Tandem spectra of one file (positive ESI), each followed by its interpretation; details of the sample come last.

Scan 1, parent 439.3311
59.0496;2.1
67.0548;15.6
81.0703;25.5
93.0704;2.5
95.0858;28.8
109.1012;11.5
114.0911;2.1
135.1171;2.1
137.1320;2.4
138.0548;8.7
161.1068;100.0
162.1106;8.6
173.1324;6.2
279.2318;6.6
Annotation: Ion formula probably C28H43N2O2+. tR 8.3 min.
Assigned peaks: 67.0548 = C5H7+; 81.0703 = C6H9+; 95.0858 = C7H11+; 109.1012 = C8H13+; 138.0548 = C7H8NO2+; 161.1068 = C10H13N2+; 173.1324 = C13H17+; 279.2318 = C18H31O2+

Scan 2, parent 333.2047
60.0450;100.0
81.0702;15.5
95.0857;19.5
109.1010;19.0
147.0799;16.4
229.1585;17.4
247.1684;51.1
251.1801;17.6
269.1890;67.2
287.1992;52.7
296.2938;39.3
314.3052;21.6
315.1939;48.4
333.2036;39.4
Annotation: Likely formula C20H28O4 ([M+H]+, ion C20H29O4+). tR 8.3 min.
Assigned peaks: 81.0702 = C6H9+; 95.0857 = C7H11+; 109.1010 = C8H13+; 147.0799 = C10H11O+; 229.1585 = C16H21O+; 247.1684 = C16H23O2+; 251.1801 = C19H23+; 269.1890 = C19H25O+; 287.1992 = C19H27O2+; 315.1939 = C20H27O3+; 333.2036 = C20H29O4+ (precursor)

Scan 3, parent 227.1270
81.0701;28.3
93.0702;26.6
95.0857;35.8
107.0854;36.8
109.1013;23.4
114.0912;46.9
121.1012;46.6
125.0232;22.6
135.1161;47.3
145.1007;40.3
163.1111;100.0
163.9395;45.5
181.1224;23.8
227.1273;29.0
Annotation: Likely formula C12H18O4 ([M+H]+, ion C12H19O4+). tR 8.4 min.
Assigned peaks: 81.0701 = C6H9+; 93.0702 = C7H9+; 95.0857 = C7H11+; 107.0854 = C8H11+; 109.1013 = C8H13+; 121.1012 = C9H13+; 125.0232 = C6H5O3+; 135.1161 = C10H15+; 145.1007 = C11H13+; 163.1111 = C11H15O+; 181.1224 = C11H17O2+; 227.1273 = C12H19O4+ (precursor)

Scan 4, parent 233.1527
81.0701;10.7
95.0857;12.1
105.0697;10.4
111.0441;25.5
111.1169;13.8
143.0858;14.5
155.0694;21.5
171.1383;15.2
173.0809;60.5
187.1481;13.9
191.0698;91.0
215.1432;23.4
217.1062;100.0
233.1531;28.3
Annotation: Composition C15H21O2+; not identified further. Much of the strong signal is not assigned to this ion. tR 8.2 min.

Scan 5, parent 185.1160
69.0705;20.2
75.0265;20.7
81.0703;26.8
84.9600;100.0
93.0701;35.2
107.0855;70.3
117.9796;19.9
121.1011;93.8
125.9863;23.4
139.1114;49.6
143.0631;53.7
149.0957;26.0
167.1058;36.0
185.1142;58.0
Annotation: Precursor loses H2O to 167.1058, 2 H2O to 149.0957, CH2O2 to 139.1114, CH2O2 + H2O to 121.1011. Low-mass fragments fit 139.1114 C9H15O+, 121.1011 C9H13+, 107.0855 C8H11+, 93.0701 C7H9+, 81.0703 C6H9+, 69.0705 C5H9+. No confident formula. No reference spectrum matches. tR 8.1 min.

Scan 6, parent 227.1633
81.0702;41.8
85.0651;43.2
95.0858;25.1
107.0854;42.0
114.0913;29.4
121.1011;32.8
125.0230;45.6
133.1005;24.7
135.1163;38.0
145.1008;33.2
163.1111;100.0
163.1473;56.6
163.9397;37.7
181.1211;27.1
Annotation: Likely formula C13H22O3 ([M+H]+, ion C13H23O3+). tR 8.3 min.
Assigned peaks: 81.0702 = C6H9+; 85.0651 = C5H9O+; 95.0858 = C7H11+; 107.0854 = C8H11+; 121.1011 = C9H13+; 133.1005 = C10H13+; 135.1163 = C10H15+; 145.1008 = C11H13+; 163.1111 = C11H15O+; 163.1473 = C12H19+

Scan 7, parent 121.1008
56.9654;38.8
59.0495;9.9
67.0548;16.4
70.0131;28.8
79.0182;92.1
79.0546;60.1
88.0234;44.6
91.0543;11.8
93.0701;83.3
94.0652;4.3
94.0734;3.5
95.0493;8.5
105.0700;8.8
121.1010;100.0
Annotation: Composition C9H13+; not identified further. This scan alone may not settle the call. tR 8.3 min.

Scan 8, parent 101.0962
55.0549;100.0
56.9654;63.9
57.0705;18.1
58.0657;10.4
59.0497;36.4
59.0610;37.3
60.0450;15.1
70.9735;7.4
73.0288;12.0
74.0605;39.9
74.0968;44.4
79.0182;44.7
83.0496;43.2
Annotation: Ion formula probably C6H13O+. This scan alone may not settle the call. tR 8.4 min.

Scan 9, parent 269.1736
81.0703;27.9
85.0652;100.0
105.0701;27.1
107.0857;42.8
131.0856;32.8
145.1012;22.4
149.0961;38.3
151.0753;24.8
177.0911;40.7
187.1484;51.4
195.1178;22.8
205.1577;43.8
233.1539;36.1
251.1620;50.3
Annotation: Likely formula C15H24O4 ([M+H]+, ion C15H25O4+). tR 8.3 min.
Assigned peaks: 81.0703 = C6H9+; 85.0652 = C5H9O+; 105.0701 = C8H9+; 107.0857 = C8H11+; 131.0856 = C10H11+; 145.1012 = C11H13+; 149.0961 = C10H13O+; 151.0753 = C9H11O2+; 187.1484 = C14H19+; 205.1577 = C14H21O+; 233.1539 = C15H21O2+

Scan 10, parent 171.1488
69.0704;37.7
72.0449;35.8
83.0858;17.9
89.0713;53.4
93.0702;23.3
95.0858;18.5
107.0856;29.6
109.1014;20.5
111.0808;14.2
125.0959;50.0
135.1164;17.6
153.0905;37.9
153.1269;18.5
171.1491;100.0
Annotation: Likely formula C9H18N2O ([M+H]+, ion C9H19N2O+). tR 8.1 min.
Assigned peaks: 69.0704 = C5H9+; 72.0449 = C3H6NO+; 83.0858 = C6H11+; 89.0713 = C3H9N2O+; 93.0702 = C7H9+; 95.0858 = C7H11+; 107.0856 = C8H11+; 109.1014 = C8H13+; 111.0808 = C7H11O+; 125.0959 = C8H13O+; 171.1491 = C9H19N2O+ (precursor)

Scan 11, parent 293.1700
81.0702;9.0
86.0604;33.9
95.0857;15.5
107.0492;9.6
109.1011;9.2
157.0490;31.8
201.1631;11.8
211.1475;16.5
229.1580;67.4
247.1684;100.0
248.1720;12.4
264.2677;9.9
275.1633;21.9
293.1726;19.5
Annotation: Low-mass fragments fit 109.1011 C8H13+, 107.0492 C7H7O+, 95.0857 C7H11+, 86.0604 C4H8NO+, 81.0702 C6H9+. No confident formula. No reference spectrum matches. tR 8.3 min.

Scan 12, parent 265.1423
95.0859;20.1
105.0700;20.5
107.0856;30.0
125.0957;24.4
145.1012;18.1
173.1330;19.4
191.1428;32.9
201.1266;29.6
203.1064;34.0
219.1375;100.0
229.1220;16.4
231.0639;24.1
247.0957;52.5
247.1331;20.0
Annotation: Likely formula C15H20O4 ([M+H]+, ion C15H21O4+). tR 8.4 min.
Ranked candidates for C15H20O4 [M+H]+: C=C1C(=O)OCC1CC=C(C)CC1CC(C)C(=O)O1 13%; something else 87%
Assigned peaks: 95.0859 = C7H11+; 105.0700 = C8H9+; 107.0856 = C8H11+; 125.0957 = C8H13O+; 145.1012 = C11H13+; 173.1330 = C13H17+; 191.1428 = C13H19O+; 201.1266 = C14H17O+; 203.1064 = C13H15O2+; 219.1375 = C14H19O2+; 229.1220 = C15H17O2+; 247.1331 = C15H19O3+

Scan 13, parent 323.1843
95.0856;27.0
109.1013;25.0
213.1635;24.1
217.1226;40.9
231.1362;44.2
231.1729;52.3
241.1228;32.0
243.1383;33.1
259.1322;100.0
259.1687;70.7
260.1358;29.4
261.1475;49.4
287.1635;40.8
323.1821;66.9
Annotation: Precursor loses 2 H2O to 287.1635, CH2O2 + H2O to 259.1687. Low-mass fragments fit 109.1013 C8H13+, 95.0856 C7H11+. No confident formula. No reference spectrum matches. tR 8.3 min.

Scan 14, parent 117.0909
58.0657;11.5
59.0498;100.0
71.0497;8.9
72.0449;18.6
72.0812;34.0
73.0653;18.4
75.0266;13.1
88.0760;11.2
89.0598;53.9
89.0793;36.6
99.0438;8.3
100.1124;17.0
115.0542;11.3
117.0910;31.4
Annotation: Ion formula probably C6H13O2+. tR 8.3 min.
Assigned peaks: 59.0498 = C3H7O+; 71.0497 = C4H7O+; 73.0653 = C4H9O+; 89.0598 = C4H9O2+; 117.0910 = C6H13O2+ (precursor)

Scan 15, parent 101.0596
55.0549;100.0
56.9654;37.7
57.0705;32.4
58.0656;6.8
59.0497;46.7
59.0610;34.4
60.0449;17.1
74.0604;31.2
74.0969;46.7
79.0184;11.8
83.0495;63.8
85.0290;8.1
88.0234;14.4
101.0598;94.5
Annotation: [M+H]+ of C5H8O2; probably 5-valerolactone, O=C1CCCCO1 or a near isomer. tR 8.3 min.
Ranked candidates for C5H8O2 [M+H]+: 5-valerolactone, O=C1CCCCO1 24%; pent-3-enoic acid, CC=CCC(=O)O 5%; Gamma-Valerolactone, CC1CCC(=O)O1 5%; 3,3-Dimethylacrylic acid, CC(C)=CC(=O)O 5%; something else 61%
Assigned peaks: 55.0549 = C4H7+; 57.0705 = C4H9+; 59.0497 = C3H7O+; 83.0495 = C5H7O+; 85.0290 = C4H5O2+; 101.0598 = C5H9O2+ (precursor)

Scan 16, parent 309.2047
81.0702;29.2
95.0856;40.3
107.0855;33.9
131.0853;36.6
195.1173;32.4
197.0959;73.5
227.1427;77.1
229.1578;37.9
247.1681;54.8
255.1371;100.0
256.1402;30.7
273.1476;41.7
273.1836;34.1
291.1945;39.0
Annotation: Composition C18H29O4+; not identified further. tR 8.3 min.
Assigned peaks: 81.0702 = C6H9+; 95.0856 = C7H11+; 107.0855 = C8H11+; 131.0853 = C10H11+; 195.1173 = C15H15+; 227.1427 = C16H19O+; 229.1578 = C16H21O+; 247.1681 = C16H23O2+; 273.1836 = C18H25O2+; 291.1945 = C18H27O3+

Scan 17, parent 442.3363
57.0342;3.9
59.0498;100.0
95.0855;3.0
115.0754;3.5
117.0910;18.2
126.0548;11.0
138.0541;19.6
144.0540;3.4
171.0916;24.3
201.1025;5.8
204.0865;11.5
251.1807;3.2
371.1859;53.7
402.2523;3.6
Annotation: [M+NH4]+ of C21H44O8, probably PPG (7), CC(O)COC(C)COC(C)COC(C)COC(C)COC(C)COC(C)CO. tR 8.1 min.
Ranked candidates for C21H44O8 [M+NH4]+: PPG (7), CC(O)COC(C)COC(C)COC(C)COC(C)COC(C)COC(C)CO 77%; something else 23%
Assigned peaks: 59.0498 = C3H7O+; 117.0910 = C6H13O2+; 204.0865 = C8H14NO5+

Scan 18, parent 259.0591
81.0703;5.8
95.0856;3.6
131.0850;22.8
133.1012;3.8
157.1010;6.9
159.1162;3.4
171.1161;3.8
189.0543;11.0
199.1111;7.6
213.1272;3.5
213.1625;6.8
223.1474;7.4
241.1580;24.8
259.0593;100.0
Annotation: Low-mass fragments fit 131.0850 C10H11+, 81.0703 C6H9+. No confident formula. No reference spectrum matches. tR 8.3 min.

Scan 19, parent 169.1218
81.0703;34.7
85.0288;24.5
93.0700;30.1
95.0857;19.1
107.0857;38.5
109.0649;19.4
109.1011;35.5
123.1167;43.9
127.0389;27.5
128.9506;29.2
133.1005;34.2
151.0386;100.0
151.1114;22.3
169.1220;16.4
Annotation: Likely formula C10H16O2 ([M+H]+, ion C10H17O2+). tR 8.3 min.
Assigned peaks: 81.0703 = C6H9+; 85.0288 = C4H5O2+; 93.0700 = C7H9+; 95.0857 = C7H11+; 107.0857 = C8H11+; 109.0649 = C7H9O+; 109.1011 = C8H13+; 123.1167 = C9H15+; 133.1005 = C10H13+; 151.1114 = C10H15O+; 169.1220 = C10H17O2+ (precursor)

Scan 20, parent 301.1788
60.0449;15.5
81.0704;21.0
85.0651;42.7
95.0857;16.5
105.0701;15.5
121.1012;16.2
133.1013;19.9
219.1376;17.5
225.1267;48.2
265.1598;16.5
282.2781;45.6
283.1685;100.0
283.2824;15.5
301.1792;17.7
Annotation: Likely formula C19H24O3 ([M+H]+, ion C19H25O3+). tR 8.2 min.
Assigned peaks: 81.0704 = C6H9+; 85.0651 = C5H9O+; 95.0857 = C7H11+; 105.0701 = C8H9+; 121.1012 = C9H13+; 133.1013 = C10H13+; 219.1376 = C14H19O2+; 225.1267 = C16H17O+; 283.1685 = C19H23O2+; 301.1792 = C19H25O3+ (precursor)

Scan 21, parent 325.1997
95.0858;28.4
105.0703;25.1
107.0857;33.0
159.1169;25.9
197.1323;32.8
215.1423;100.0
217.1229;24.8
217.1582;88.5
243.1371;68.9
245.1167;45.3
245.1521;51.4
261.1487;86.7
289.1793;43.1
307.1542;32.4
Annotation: Likely formula C18H28O5 ([M+H]+, ion C18H29O5+). tR 8.3 min.
Assigned peaks: 95.0858 = C7H11+; 105.0703 = C8H9+; 107.0857 = C8H11+; 159.1169 = C12H15+; 197.1323 = C15H17+; 215.1423 = C15H19O+; 217.1582 = C15H21O+; 243.1371 = C16H19O2+; 245.1167 = C15H17O3+; 261.1487 = C16H21O3+; 289.1793 = C18H25O3+

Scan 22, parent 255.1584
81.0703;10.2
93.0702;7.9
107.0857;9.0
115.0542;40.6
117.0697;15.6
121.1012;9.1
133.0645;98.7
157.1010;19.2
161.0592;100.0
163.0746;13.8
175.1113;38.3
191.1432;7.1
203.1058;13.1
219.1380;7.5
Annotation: Likely formula C14H22O4 ([M+H]+, ion C14H23O4+). tR 8.3 min.
Assigned peaks: 81.0703 = C6H9+; 93.0702 = C7H9+; 107.0857 = C8H11+; 115.0542 = C9H7+; 117.0697 = C9H9+; 121.1012 = C9H13+; 133.0645 = C9H9O+; 157.1010 = C12H13+; 175.1113 = C12H15O+; 191.1432 = C13H19O+; 203.1058 = C13H15O2+; 219.1380 = C14H19O2+

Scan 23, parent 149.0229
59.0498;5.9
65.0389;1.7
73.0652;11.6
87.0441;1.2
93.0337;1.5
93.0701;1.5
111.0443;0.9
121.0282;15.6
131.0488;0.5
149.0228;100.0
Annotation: Composition C8H5O3+; not identified further. tR 8.4 min.

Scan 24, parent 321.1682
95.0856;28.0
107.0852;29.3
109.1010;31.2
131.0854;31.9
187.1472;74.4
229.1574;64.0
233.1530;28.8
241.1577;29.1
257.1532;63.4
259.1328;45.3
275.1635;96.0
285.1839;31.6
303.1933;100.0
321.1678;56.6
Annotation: Likely formula C18H24O5 ([M+H]+, ion C18H25O5+). tR 8.4 min.
Assigned peaks: 95.0856 = C7H11+; 107.0852 = C8H11+; 109.1010 = C8H13+; 131.0854 = C10H11+; 187.1472 = C14H19+; 229.1574 = C16H21O+; 233.1530 = C15H21O2+; 241.1577 = C17H21O+; 257.1532 = C17H21O2+; 259.1328 = C16H19O3+; 275.1635 = C17H23O3+; 321.1678 = C18H25O5+ (precursor)

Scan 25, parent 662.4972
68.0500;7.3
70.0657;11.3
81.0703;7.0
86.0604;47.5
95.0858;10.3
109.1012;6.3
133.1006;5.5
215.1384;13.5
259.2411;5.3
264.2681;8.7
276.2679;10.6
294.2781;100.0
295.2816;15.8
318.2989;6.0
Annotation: Tentative formulas, best first: C39H68NO7+ 0.84. The first would be C39H67NO7 as [M+H]+. If C39H68NO7+: main product ions: 318.2989 C18H40NO3+, 294.2781 C19H36NO+, 276.2679 C19H34N+, 264.2681 C18H34N+, 259.2411 C19H31+, 133.1006 C10H13+, 109.1012 C8H13+, 95.0858 C7H11+, 86.0604 C4H8NO+, 81.0703 C6H9+, 70.0657 C4H8N+, 68.0500 C4H6N+. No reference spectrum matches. tR 8.2 min.

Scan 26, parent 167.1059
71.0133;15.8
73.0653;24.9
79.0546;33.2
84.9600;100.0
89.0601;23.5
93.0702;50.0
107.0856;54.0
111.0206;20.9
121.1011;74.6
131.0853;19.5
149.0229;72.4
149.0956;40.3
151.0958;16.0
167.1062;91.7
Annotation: Likely formula C10H14O2 ([M+H]+, ion C10H15O2+). tR 8.3 min.
Ranked candidates for C10H14O2 [M+H]+: C=C(C)C1CC(=O)C2(C)OC2C1 18%; Nepetalactone, CC1=COC(=O)C2C(C)CCC12 11%; Wine lactone, CC1=CC2OC(=O)C(C)C2CC1 7%; something else 64%
Assigned peaks: 71.0133 = C3H3O2+; 73.0653 = C4H9O+; 79.0546 = C6H7+; 93.0702 = C7H9+; 107.0856 = C8H11+; 121.1011 = C9H13+; 131.0853 = C10H11+; 149.0956 = C10H13O+; 167.1062 = C10H15O2+ (precursor)

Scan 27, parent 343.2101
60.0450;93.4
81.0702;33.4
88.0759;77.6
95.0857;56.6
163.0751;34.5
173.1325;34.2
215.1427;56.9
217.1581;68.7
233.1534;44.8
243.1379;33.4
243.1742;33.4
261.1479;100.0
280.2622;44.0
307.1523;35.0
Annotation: Ion formula probably C18H31O6+. This scan alone may not settle the call. tR 8.2 min.
Assigned peaks: 81.0702 = C6H9+; 95.0857 = C7H11+; 163.0751 = C10H11O2+; 173.1325 = C13H17+; 215.1427 = C15H19O+; 217.1581 = C15H21O+; 233.1534 = C15H21O2+; 243.1379 = C16H19O2+; 243.1742 = C17H23O+; 261.1479 = C16H21O3+

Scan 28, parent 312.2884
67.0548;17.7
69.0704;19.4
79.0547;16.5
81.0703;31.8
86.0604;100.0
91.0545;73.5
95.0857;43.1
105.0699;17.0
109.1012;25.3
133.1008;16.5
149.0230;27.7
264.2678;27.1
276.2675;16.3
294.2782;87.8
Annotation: A weak lead: SPB 19:2;O2, C19H37NO2, [M+H]+. tR 8.3 min.
Assigned peaks: 67.0548 = C5H7+; 69.0704 = C5H9+; 79.0547 = C6H7+; 81.0703 = C6H9+; 86.0604 = C4H8NO+; 91.0545 = C7H7+; 95.0857 = C7H11+; 105.0699 = C8H9+; 109.1012 = C8H13+; 133.1008 = C10H13+; 264.2678 = C18H34N+; 276.2675 = C19H34N+; 294.2782 = C19H36NO+

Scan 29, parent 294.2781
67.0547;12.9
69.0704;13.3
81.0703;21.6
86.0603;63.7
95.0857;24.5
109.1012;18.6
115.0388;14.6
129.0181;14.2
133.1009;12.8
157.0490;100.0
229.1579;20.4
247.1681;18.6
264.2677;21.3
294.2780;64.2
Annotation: Composition C19H36NO+; not identified further. tR 8.3 min.
Assigned peaks: 67.0547 = C5H7+; 69.0704 = C5H9+; 81.0703 = C6H9+; 86.0603 = C4H8NO+; 95.0857 = C7H11+; 109.1012 = C8H13+; 133.1009 = C10H13+; 264.2677 = C18H34N+; 294.2780 = C19H36NO+ (precursor)

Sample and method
Listed for the study as a whole: Bacteria, Fungi
Mass spectrometer: Q Exactive Plus
Study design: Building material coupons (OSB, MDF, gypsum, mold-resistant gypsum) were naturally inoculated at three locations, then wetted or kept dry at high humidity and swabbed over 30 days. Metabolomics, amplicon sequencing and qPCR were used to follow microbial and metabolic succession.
Material: building material coupon swab
Setting: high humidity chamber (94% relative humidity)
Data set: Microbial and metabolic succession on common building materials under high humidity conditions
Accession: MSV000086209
